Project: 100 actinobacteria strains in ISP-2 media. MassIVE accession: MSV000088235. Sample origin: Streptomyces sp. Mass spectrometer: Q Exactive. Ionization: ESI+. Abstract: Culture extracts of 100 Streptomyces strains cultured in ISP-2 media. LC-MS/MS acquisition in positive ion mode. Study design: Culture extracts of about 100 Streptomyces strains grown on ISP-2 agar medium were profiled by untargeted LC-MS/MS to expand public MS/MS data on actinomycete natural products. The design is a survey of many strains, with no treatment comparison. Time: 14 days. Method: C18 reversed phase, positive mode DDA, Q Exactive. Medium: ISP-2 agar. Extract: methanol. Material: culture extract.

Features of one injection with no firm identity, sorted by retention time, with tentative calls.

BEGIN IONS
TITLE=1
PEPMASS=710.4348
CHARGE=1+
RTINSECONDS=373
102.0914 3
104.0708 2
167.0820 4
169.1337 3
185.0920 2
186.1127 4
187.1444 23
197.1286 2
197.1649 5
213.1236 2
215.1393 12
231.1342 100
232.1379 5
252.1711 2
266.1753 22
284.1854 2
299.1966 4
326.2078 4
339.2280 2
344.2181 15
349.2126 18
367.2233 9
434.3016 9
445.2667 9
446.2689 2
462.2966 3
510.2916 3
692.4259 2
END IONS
Formula candidates: C38H61N3NaO8+ (96% of fragment height). If right, neutral C38H61N3O8, [M+Na]+. Under C38H61N3NaO8+: peaks explained: 445.2667 C23H38N2NaO5+, 434.3016 C24H40N3O4+, 349.2126 C19H29N2O4+, 344.2181 C16H30N3O5+, 326.2078 C16H28N3O4+, 266.1753 C15H24NO3+, 231.1342 C10H19N2O4+, 215.1393 C10H19N2O3+, 197.1649 C11H21N2O+, 187.1444 C9H19N2O2+. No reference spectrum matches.

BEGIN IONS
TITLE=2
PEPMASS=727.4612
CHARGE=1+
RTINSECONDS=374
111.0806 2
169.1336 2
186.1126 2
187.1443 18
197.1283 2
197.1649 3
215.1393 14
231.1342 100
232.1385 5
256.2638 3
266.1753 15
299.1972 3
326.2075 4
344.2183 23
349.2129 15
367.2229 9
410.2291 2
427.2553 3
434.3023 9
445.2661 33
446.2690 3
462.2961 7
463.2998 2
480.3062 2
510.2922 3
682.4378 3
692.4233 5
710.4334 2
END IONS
Formula: undetermined. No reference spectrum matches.

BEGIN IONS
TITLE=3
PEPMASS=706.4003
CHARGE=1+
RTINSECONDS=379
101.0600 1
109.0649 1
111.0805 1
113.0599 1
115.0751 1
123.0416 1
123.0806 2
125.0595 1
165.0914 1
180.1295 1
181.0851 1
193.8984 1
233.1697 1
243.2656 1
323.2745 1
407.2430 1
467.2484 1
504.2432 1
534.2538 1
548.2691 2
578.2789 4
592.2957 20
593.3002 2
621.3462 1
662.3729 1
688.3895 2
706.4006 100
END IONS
Precursor loses H2O to 688.3895. Small ions: 123.0806 C8H11O+. Formula: undetermined. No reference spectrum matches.

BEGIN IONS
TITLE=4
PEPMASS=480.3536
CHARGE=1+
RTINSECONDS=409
101.0597 7 C5H9O2+
101.0961 5 C6H13O+
109.0649 5 C7H9O+
109.1011 3
111.0804 6 C7H11O+
113.0595 8 C6H9O2+
115.0755 57 C6H11O2+
117.0912 5 C6H13O2+
119.0857 3
121.1011 4
123.0416 6
123.0805 12 C8H11O+
125.0599 2
127.0750 2
131.0704 3
139.0752 3
157.0861 2
157.1225 100 C9H17O2+
158.1256 4
167.0703 3
169.0860 2
173.1172 4 C9H17O3+
193.0839 2
215.1639 5 C12H23O3+
237.1100 2
262.0904 3
312.2488 3
333.8088 3
END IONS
Best ion formula, uncertain: C24H50NO8+. Estimated probability 0.58.

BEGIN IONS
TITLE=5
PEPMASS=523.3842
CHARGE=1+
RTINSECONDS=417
101.0600 11 C5H9O2+
101.0962 5 C6H13O+
109.0649 8 C7H9O+
109.1016 3
111.0806 6 C7H11O+
113.0598 9 C6H9O2+
115.0755 75 C6H11O2+
117.0911 20 C6H13O2+
121.1015 6 C9H13+
123.0807 16 C8H11O+
124.0839 5
136.0392 4
137.0963 4
155.1067 10 C9H15O2+
156.1102 5
157.0860 4
157.1225 100 C9H17O2+
158.1260 3
164.0344 22
165.0377 10
169.0859 6 C9H13O3+
169.1226 8 C10H17O2+
175.1333 6 C9H19O3+
179.1069 4 C11H15O2+
209.0784 3
219.0766 7
220.0796 7
248.0749 4
END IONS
Best ion formula, uncertain: C27H55O9+. Another ion of the same compound would help confirm this. Estimated probability 0.89.

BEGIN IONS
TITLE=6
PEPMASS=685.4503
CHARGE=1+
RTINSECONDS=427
123.0417 3
123.0805 3
137.0574 2
169.1335 3
186.1131 4 C9H16NO3+
187.1443 19 C9H19N2O2+
197.1285 3
197.1648 3
209.0783 2
215.1393 13 C10H19N2O3+
224.1648 3
231.1342 100 C10H19N2O4+
232.1378 6
299.1958 3
307.2020 16 C17H27N2O3+
325.2126 7 C17H29N2O4+
326.2070 4 C16H28N3O4+
344.2182 15 C16H30N3O5+
392.2911 11 C22H38N3O3+
393.2946 2
420.2860 7 C23H38N3O4+
427.2551 3
438.2964 2
445.2662 21 C20H37N4O7+
446.2699 3
510.2927 3
650.4130 2
668.4225 2
END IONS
Best ion formula, uncertain: C33H61N6O9+. Another ion of the same compound would help confirm this. Estimated probability 0.75.

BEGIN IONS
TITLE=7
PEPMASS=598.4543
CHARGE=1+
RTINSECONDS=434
101.0597 3
101.0961 8 C6H13O+
109.0647 3
109.1014 3
111.0805 3
113.0597 6 C6H9O2+
115.0754 52 C6H11O2+
117.0910 19 C6H13O2+
121.1012 4
123.0418 12
123.0806 12 C8H11O+
125.0597 3
125.0964 3
137.0572 6
137.0958 4
157.1225 100 C9H17O2+
158.1257 4
159.1377 4
169.0862 3
175.1330 8 C9H19O3+
181.0840 4
183.0620 3
209.0792 3
215.1645 6 C12H23O3+
237.1094 4
251.1852 3
253.1414 3
295.1159 2
END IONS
C30H64NO10+; most likely C30H60O10 as [M+NH4]+. No structure assigned. Class: Organooxygen compounds. Estimated probability 0.85.
Chance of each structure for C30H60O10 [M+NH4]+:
C=CCOCC(C)OCC(C)OCC(C)OCC(C)OCC(C)OCC(C)OCC(C)OCC(C)OCC(C)O (in silico), p=9%
C=CCOC(C)COC(C)COC(C)COC(C)COC(C)COC(C)COC(C)COC(C)COC(C)CO (in silico), p=6%
other, p=85%

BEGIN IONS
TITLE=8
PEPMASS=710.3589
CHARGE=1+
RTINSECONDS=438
101.0596 5 C5H9O2+
109.0285 57 C6H5O2+
111.0805 8 C7H11O+
113.0597 10 C6H9O2+
115.0754 8 C6H11O2+
123.0415 8
123.0805 11 C8H11O+
127.0391 100 C6H7O3+
131.0704 13 C6H11O3+
137.0960 4
169.0860 4
183.0653 4
197.0810 68 C10H13O4+
198.0838 6
209.0784 6
211.0941 5
215.0917 79 C10H15O5+
267.1222 5 C14H19O5+
285.1336 71 C14H21O6+
286.1374 5
303.1447 6 C14H23O7+
311.1454 4
312.2690 5 C22H34N+
312.2826 5
312.2973 6
312.3126 5
312.3289 7
373.1856 9 C18H29O8+
END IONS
C32H56NO16+; most likely C32H52O16 as [M+NH4]+. No structure assigned. Estimated probability 0.71.
